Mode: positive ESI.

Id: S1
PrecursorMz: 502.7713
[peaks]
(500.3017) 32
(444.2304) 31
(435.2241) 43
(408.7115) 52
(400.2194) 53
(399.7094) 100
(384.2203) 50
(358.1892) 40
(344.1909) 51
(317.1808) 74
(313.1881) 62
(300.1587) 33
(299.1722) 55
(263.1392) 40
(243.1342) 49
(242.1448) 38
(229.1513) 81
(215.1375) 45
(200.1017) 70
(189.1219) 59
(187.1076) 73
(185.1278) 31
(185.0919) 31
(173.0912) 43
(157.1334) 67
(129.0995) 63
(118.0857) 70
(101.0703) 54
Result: Small ions: 157.1334 C8H17N2O+, 118.0857 C5H12NO2+, 101.0703 C4H9N2O+. tR 3.0 min.

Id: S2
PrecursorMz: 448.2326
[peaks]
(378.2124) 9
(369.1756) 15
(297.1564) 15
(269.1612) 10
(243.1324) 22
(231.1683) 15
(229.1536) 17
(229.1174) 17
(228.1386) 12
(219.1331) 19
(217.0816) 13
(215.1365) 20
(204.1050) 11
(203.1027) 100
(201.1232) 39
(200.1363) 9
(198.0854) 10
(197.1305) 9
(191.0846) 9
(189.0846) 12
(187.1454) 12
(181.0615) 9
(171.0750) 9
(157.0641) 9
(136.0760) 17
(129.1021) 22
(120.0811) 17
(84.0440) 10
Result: Small ions: 171.0750 C7H11N2O3+, 129.1021 C6H13N2O+, 84.0440 C4H6NO+. tR 3.0 min.

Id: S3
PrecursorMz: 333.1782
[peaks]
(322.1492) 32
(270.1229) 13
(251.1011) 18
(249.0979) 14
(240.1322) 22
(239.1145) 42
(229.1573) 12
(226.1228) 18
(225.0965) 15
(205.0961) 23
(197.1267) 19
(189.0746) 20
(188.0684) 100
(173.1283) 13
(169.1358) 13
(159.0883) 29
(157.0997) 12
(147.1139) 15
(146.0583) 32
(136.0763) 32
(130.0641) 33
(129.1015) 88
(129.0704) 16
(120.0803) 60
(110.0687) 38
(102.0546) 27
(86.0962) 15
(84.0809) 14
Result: Best ion formula, uncertain: C16H26N2NaO4+. A better scan would help confirm this. Estimated probability 0.74. tR 3.0 min.

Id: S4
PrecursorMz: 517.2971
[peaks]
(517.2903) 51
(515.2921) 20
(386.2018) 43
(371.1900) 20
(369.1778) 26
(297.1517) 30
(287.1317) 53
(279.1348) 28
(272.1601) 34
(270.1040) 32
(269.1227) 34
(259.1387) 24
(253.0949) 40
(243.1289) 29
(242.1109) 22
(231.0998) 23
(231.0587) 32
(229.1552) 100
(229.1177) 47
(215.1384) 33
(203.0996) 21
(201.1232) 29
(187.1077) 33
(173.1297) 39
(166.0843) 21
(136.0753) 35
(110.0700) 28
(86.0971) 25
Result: Small ions: 136.0753 C8H10NO+, 110.0700 C5H8N3+. tR 3.0 min.

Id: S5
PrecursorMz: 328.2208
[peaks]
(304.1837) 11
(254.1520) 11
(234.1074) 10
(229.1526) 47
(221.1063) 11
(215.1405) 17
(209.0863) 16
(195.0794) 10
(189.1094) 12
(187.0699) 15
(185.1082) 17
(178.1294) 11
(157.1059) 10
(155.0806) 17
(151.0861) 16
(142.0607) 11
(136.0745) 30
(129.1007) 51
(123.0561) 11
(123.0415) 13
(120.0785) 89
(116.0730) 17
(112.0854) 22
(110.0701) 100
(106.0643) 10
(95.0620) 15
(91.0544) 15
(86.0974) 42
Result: Best ion formula, uncertain: C16H30N3O4+. A better scan would help confirm this. Estimated probability 0.54. tR 3.1 min.

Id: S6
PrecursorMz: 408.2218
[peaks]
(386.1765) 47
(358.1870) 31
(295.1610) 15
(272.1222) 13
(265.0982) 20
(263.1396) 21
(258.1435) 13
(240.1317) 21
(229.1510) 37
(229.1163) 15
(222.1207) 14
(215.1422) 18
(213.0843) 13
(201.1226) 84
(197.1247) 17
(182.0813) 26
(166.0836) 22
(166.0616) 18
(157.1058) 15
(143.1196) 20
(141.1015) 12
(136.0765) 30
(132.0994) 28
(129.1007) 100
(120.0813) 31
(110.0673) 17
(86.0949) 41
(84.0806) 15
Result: Small ions: 141.1015 C7H13N2O+, 86.0949 C5H12N+, 84.0806 C5H10N+. tR 3.1 min.

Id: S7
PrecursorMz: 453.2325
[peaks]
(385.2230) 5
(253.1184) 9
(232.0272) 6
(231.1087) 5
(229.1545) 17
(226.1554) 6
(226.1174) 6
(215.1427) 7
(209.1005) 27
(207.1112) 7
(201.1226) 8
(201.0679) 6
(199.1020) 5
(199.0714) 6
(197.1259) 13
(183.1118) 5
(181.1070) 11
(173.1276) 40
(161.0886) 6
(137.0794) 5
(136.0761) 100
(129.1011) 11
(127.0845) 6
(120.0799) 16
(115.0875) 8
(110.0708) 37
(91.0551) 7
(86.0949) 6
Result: Assigned ions: 229.1545 C11H21N2O3+, 209.1005 C8H17O6+, 197.1259 C10H17N2O2+, 173.1276 C8H17N2O2+, 120.0799 C8H10N+, 110.0708 C5H8N3+. Composition C21H33N4O7+; not identified further. Class: Polypeptides. Estimated probability 0.95. tR 3.1 min.

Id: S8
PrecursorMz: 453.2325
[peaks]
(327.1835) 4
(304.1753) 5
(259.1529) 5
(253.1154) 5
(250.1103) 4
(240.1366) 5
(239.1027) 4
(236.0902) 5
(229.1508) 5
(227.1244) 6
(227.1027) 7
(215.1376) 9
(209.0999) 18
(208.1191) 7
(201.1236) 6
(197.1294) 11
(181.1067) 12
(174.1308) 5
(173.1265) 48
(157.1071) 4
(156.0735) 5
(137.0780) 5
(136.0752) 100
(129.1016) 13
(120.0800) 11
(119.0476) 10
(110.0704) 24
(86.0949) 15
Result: Peaks explained: 209.0999 C8H17O6+, 173.1265 C8H17N2O2+, 136.0752 C8H10NO+, 110.0704 C5H8N3+. [M+H]+ of C21H32N4O7; a weak lead is CC(C)CC(NC(=O)C(N)CO)C(=O)NC(Cc1ccc(O)cc1)C(=O)NC(C)C(=O)O or something close to it. Class: Polypeptides. Estimated probability 0.52. tR 3.1 min.
Ranked candidates for C21H32N4O7 [M+H]+: CC(C)CC(NC(=O)C(N)CO)C(=O)NC(Cc1ccc(O)cc1)C(=O)NC(C)C(=O)O (0.16); CCC(C)C(NC(=O)C(N)CO)C(=O)NC(Cc1ccc(O)cc1)C(=O)NC(C)C(=O)O (in silico) (0.04); none of these (0.80)

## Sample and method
Organism or sample type: Homo sapiens
Instrument: maXis
Study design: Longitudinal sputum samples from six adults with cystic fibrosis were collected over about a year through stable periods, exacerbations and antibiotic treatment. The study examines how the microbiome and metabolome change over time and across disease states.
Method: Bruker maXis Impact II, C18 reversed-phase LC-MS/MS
Clinical group: cystic fibrosis
Extract: ethyl acetate and methanol
Material: sputum
Dataset: Longitudinal CF Sputum Samples
MassIVE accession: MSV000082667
